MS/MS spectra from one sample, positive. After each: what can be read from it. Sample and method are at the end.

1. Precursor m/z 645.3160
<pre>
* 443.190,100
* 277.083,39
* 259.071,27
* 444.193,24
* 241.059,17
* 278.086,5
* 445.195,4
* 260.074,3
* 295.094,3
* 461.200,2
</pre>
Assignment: Formula candidates: C35H46N2NaO8+ (100% of fragment height). RT 3.4 min.

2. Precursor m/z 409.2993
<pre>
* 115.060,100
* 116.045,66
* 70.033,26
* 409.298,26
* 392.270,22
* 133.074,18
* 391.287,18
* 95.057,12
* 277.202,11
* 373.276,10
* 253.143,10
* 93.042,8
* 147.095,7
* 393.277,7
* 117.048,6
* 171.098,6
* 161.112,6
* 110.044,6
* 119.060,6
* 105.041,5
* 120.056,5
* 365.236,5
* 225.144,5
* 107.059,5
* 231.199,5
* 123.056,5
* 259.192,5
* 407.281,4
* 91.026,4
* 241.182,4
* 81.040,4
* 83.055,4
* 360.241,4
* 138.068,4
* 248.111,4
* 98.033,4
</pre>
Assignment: Neutral losses: H2O to 391.287, 2 H2O to 373.276. Low-mass fragments fit 119.060 C7H7N2+. RT 3.4 min.

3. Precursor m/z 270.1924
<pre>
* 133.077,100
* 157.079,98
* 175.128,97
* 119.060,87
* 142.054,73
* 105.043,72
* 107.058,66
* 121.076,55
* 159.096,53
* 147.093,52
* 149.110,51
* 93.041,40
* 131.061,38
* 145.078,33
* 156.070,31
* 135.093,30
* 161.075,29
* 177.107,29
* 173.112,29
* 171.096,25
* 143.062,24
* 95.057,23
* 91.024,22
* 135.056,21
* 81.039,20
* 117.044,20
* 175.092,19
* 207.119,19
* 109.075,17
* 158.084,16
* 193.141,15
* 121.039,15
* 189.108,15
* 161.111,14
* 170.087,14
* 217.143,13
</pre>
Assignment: Low-mass fragments fit 121.076 C7H9N2+, 119.060 C7H7N2+. RT 3.6 min.

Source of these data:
Organism listed for the study: Several mushrooms species
MS platform: impact HD
Material: mushroom fruiting body tissue
Extract: methanol
Setting: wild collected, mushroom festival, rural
Title: Mount Pisgah Mushrooms 2019 Samples
